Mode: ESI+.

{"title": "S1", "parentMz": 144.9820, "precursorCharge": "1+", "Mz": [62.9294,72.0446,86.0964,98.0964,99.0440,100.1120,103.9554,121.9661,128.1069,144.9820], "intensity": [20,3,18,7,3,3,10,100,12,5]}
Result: Reads as inorganic or metal-containing ion. A better scan would help confirm this. Elutes at 153 s.

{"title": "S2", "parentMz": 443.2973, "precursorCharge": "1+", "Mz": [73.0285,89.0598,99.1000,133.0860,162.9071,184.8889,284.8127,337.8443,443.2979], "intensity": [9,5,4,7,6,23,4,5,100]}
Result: Composition C22H44NaO7+; not identified further. This ion alone may not settle the call. Elutes at 156 s.

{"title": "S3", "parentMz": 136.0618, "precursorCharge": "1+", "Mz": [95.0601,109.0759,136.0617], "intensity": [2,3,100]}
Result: Tentative composition C5H6N5+. A better scan would help confirm this. Elutes at 157 s.

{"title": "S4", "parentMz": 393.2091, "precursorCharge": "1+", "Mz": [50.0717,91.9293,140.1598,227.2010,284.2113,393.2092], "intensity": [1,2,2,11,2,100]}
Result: [M+Na]+ of C16H34O9, probably Octaethylene glycol, OCCOCCOCCOCCOCCOCCOCCOCCO. This ion alone may not settle the call. Elutes at 159 s.
Peaks:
- m/z 393.2092 precursor
- m/z 227.2010 C14H27O2+

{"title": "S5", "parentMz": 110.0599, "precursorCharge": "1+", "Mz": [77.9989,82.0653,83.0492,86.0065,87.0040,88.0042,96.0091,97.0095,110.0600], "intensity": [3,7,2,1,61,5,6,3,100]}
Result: Composition C6H8NO+; not identified further. A better scan would help confirm this. Elutes at 159 s.

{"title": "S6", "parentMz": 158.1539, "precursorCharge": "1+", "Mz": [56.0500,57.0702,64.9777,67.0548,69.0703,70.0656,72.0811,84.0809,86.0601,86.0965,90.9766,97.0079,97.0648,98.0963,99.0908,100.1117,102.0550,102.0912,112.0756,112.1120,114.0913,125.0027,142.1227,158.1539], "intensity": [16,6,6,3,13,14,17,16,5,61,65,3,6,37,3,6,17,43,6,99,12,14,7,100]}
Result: Likely formula C9H19NO ([M+H]+, ion C9H20NO+). Elutes at 159 s.
Peaks:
- m/z 158.1539 precursor
- m/z 142.1227 C8H16NO+
- m/z 114.0913 C6H12NO+
- m/z 112.1120 C7H14N+
- m/z 102.0912 C5H12NO+
- m/z 100.1117 C6H14N+
- m/z 98.0963 C6H12N+
- m/z 86.0965 C5H12N+
- m/z 86.0601 C4H8NO+
- m/z 84.0809 C5H10N+
- m/z 72.0811 C4H10N+
- m/z 70.0656 C4H8N+
- m/z 69.0703 C5H9+
- m/z 57.0702 C4H9+
- m/z 56.0500 C3H6N+

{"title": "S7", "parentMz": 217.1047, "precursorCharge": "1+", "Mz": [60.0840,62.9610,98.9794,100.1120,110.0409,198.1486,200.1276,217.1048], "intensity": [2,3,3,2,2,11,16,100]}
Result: Tentative composition C9H14N4NaO+. A better scan would help confirm this. Elutes at 160 s.

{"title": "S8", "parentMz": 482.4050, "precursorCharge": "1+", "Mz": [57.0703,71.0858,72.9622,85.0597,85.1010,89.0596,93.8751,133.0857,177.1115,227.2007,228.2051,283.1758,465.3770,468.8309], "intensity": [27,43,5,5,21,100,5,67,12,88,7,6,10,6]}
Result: Tentatively CCCCCCCCCCCCCOCCOCCOCCOCCOCCOCCO or a related isomer (C25H52O7, [M+NH4]+). Elutes at 160 s.
Structure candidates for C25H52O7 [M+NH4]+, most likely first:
- CCCCCCCCCCCCCOCCOCCOCCOCCOCCOCCO: 28%
- CC(C)CCCCCCCCCCOCCOCCOCCOCCOCCOCCO: 4%
- not listed: 68%
Peaks:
- m/z 465.3770 C25H53O7+
- m/z 283.1758 C12H27O7+
- m/z 227.2007 C14H27O2+
- m/z 85.1010 C6H13+
- m/z 71.0858 C5H11+
- m/z 57.0703 C4H9+

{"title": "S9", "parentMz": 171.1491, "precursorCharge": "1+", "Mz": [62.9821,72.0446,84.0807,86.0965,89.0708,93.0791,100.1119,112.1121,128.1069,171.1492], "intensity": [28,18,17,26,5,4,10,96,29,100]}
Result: Likely formula C9H18N2O ([M+H]+, ion C9H19N2O+). Elutes at 191 s.
Peaks:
- m/z 171.1492 precursor
- m/z 128.1069 C7H14NO+
- m/z 112.1121 C7H14N+
- m/z 100.1119 C6H14N+
- m/z 89.0708 C3H9N2O+
- m/z 86.0965 C5H12N+
- m/z 84.0807 C5H10N+
- m/z 72.0446 C3H6NO+

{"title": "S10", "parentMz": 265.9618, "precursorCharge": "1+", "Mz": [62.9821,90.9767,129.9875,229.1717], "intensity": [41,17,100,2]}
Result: Reads as inorganic or metal-containing ion. Elutes at 209 s.

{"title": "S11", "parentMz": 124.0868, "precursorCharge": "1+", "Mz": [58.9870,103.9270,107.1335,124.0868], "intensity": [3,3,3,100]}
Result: Tentative composition C6H10N3+. Elutes at 234 s.

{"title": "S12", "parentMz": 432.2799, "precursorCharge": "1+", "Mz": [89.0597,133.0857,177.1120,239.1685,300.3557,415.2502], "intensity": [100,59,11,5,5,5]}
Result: [M+NH4]+ of C18H38O10, probably Nonaethylene glycol, OCCOCCOCCOCCOCCOCCOCCOCCOCCO. Elutes at 235 s.
Structure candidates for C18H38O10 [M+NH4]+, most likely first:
- Nonaethylene glycol, OCCOCCOCCOCCOCCOCCOCCOCCOCCO: 87%
- not listed: 13%
Peaks:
- m/z 177.1120 C8H17O4+ (*CCOCCOCCOCCO)
- m/z 133.0857 C6H13O3+ (*CCOCCOCCO)
- m/z 89.0597 C4H9O2+ (*CCOCCO)

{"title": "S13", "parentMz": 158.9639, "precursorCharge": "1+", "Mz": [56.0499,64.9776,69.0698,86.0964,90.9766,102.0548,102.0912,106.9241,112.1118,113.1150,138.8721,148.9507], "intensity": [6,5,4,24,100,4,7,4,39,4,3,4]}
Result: No confident formula. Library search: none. Elutes at 235 s.

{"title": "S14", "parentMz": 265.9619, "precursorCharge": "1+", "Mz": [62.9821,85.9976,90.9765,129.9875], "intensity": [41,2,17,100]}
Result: Reads as inorganic or metal-containing ion. Elutes at 239 s.

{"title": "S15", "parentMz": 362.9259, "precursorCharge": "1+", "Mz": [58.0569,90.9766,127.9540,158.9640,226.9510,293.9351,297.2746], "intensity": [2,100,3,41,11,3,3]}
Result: Reads as salt cluster ion (C5H5O10Na6+). Elutes at 247 s.

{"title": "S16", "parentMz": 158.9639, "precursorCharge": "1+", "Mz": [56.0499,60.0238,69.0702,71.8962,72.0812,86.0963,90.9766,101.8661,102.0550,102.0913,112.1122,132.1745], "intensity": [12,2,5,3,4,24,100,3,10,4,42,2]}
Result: No confident formula. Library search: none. Elutes at 257 s.

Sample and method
Instrument: Q Exactive
Study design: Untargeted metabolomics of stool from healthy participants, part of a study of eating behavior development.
Run type: blank
Method: C18 RP-UHPLC, Q Exactive, positive mode
Title: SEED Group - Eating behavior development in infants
